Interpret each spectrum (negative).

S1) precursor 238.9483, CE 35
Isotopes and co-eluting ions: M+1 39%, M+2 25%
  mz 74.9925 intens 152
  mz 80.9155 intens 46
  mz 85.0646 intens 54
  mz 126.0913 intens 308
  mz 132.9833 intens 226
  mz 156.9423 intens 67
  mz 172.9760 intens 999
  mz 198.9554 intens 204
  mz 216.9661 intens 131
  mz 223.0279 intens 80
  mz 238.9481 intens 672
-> Likely inorganic or metal-containing ion. It comes off at 8.5 min.

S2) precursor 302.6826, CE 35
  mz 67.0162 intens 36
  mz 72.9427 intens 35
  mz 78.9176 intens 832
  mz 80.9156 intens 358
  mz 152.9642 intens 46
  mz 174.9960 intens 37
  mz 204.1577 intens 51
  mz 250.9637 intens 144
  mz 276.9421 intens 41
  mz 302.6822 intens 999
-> Likely inorganic or metal-containing ion. It comes off at 8.6 min.

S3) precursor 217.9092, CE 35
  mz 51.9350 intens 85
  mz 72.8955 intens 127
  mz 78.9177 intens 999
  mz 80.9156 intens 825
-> Likely inorganic or metal-containing ion. It comes off at 8.8 min.

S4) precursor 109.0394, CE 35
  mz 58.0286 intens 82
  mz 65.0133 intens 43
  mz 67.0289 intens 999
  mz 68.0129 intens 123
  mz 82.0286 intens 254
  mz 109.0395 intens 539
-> Neutral losses: HCN to 82.0286, C2H2O to 67.0289. No formula scored well. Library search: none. It comes off at 9.4 min.

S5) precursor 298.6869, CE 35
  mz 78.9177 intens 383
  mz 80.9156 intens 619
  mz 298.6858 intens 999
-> Likely inorganic or metal-containing ion. It comes off at 9.5 min.

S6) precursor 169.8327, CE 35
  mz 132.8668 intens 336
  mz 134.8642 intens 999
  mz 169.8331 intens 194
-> Likely inorganic or metal-containing ion. It comes off at 9.6 min.

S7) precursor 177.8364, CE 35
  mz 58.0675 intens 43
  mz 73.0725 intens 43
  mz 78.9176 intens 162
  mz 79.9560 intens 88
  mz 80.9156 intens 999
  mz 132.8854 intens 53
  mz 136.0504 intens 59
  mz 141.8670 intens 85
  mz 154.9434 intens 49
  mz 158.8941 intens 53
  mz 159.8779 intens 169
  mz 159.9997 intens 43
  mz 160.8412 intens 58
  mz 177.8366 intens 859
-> Likely inorganic or metal-containing ion. It comes off at 10.1 min.

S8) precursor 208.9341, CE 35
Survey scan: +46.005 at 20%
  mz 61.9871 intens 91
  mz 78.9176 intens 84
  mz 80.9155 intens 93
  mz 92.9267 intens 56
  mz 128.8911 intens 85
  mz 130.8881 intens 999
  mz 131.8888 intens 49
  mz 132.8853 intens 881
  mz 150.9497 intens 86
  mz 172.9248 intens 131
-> Likely inorganic or metal-containing ion. It comes off at 10.1 min.

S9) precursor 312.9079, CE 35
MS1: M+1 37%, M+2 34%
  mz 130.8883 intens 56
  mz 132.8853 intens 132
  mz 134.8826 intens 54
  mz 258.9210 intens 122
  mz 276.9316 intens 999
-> Likely inorganic or metal-containing ion. It comes off at 10.2 min.

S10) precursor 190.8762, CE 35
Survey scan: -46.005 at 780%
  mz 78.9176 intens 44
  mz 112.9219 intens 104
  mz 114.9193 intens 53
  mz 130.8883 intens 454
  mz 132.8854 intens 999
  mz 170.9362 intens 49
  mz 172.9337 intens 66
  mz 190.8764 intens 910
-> Likely inorganic or metal-containing ion. It comes off at 10.4 min.

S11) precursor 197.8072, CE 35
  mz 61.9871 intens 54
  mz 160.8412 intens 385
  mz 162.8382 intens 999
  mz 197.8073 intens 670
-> Likely inorganic or metal-containing ion. A better scan would help confirm this. It comes off at 10.5 min.

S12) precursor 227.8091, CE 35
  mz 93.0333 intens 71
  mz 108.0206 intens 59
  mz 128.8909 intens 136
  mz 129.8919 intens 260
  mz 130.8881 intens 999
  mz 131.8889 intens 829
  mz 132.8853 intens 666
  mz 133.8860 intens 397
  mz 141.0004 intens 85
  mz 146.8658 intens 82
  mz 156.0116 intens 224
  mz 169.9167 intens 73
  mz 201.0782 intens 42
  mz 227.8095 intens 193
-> Likely inorganic or metal-containing ion. It comes off at 10.6 min.

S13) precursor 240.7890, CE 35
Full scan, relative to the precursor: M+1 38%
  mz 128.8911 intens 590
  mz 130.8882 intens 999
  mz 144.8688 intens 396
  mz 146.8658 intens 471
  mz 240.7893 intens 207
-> Likely inorganic or metal-containing ion. It comes off at 10.6 min.

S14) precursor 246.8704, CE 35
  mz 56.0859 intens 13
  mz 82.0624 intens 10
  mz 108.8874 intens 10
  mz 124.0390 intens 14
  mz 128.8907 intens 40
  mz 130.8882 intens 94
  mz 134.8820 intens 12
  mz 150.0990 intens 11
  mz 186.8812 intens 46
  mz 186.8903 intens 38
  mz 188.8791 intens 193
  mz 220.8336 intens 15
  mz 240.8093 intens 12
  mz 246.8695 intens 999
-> Likely inorganic or metal-containing ion. It comes off at 11.0 min.

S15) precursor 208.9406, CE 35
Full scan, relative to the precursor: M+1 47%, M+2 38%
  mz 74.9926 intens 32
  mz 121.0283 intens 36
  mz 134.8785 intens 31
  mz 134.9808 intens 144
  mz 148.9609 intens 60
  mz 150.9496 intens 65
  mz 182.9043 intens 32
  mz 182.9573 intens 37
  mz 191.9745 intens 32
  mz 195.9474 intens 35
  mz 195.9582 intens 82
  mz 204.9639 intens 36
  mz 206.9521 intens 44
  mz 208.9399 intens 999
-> Likely inorganic or metal-containing ion. It comes off at 11.2 min.

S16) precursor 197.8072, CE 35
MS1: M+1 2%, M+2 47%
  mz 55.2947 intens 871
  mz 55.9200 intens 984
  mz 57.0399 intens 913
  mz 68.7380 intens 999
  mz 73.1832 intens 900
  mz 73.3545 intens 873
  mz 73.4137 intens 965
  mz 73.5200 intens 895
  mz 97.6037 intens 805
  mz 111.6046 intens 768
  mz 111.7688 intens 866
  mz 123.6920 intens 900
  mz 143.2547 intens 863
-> Likely inorganic or metal-containing ion. A better scan would help confirm this. It comes off at 11.3 min.

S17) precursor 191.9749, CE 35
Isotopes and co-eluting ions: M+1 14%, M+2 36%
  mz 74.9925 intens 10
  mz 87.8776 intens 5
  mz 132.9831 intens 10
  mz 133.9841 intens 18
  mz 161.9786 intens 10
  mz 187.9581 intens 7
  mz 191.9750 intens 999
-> Likely inorganic or metal-containing ion. It comes off at 11.7 min.

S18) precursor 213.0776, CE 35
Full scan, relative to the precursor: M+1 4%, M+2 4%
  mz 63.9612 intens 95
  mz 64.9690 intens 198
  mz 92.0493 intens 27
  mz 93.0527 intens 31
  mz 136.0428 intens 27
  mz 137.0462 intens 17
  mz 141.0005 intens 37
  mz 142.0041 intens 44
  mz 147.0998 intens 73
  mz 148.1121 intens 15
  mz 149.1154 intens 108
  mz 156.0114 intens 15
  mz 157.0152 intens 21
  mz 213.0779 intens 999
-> Neutral losses: C4H8 to 157.0152. By mass alone: 157.0152 C6H5O5-. No formula scored well. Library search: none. It comes off at 11.9 min.

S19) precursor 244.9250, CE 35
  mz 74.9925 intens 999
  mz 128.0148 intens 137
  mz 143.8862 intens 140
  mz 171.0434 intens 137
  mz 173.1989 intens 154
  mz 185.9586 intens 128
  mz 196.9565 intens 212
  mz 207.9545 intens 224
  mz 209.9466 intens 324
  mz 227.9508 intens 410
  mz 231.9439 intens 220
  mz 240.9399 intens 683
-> Likely inorganic or metal-containing ion. It comes off at 12.0 min.

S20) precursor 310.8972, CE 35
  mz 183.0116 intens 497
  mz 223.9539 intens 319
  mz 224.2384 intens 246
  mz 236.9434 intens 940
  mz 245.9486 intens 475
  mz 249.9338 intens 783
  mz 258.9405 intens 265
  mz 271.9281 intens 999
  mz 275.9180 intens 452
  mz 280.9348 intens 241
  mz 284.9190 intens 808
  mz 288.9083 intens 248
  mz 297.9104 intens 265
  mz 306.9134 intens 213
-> Likely inorganic or metal-containing ion. It comes off at 12.1 min.

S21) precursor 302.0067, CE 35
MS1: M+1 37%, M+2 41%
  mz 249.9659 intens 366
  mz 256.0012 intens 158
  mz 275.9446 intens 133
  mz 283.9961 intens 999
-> Neutral losses: H2O to 283.9961, CH2O2 to 256.0012. No formula scored well. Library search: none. It comes off at 12.3 min.

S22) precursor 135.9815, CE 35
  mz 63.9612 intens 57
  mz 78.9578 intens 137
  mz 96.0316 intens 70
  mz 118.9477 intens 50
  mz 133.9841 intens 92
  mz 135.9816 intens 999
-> Likely inorganic or metal-containing ion. The spectrum may be mixed. It comes off at 12.7 min.

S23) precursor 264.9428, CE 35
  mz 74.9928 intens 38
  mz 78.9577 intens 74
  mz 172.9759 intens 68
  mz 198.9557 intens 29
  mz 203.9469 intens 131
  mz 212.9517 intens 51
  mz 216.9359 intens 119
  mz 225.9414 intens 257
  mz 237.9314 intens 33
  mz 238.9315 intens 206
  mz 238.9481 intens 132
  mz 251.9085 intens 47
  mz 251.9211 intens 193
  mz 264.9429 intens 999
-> Likely inorganic or metal-containing ion. It comes off at 12.7 min.

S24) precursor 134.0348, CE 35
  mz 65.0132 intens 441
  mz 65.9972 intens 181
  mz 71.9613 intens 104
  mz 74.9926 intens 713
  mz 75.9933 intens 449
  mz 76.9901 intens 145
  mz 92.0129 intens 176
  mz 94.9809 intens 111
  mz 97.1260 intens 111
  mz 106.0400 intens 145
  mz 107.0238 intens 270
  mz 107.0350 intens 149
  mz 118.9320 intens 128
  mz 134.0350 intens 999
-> Neutral losses: HCN to 107.0238. No formula scored well. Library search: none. The spectrum may be mixed. It comes off at 12.9 min.

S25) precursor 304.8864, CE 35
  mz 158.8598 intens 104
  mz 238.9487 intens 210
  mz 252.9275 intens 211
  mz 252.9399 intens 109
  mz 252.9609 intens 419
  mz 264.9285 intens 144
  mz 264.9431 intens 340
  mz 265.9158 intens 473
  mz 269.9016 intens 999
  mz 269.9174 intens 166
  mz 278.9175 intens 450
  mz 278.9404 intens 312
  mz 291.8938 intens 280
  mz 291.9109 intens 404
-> Likely inorganic or metal-containing ion. It comes off at 13.2 min.

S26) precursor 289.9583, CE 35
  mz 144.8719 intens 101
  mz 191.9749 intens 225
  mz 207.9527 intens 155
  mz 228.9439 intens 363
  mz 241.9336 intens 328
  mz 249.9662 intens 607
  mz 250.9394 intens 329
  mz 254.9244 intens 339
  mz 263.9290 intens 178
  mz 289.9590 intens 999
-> Likely inorganic or metal-containing ion. It comes off at 13.2 min.

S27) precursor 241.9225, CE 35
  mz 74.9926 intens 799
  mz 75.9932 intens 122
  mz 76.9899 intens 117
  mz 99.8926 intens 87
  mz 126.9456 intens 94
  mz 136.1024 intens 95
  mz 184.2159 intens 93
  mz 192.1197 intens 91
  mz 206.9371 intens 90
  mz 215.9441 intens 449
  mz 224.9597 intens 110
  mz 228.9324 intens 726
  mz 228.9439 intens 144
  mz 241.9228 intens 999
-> Likely inorganic or metal-containing ion. It comes off at 13.3 min.

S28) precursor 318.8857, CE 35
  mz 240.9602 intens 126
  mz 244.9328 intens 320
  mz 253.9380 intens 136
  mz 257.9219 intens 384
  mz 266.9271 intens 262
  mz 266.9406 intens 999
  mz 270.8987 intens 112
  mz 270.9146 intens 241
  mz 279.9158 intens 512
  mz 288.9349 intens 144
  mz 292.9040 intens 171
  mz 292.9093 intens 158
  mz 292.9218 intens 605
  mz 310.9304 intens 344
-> Likely inorganic or metal-containing ion. It comes off at 13.4 min.

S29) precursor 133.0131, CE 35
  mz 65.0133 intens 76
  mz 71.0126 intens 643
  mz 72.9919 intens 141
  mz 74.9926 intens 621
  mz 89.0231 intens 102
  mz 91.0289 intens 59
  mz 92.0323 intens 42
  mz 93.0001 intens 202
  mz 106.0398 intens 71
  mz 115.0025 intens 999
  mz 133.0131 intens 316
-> Neutral losses: H2O to 115.0025. No formula scored well. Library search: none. The spectrum may be mixed. It comes off at 13.5 min.

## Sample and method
Mass spectrometer: Q Exactive
Setting: Puget Sound seawater, 8 m depth, summer
Material: marine particulate matter on filter
Treatment: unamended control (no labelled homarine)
Method: HILIC negative mode DDA
Latitude and longitude as deposited: 48.15 N, 123.01 W
Time: 0 hours
Project: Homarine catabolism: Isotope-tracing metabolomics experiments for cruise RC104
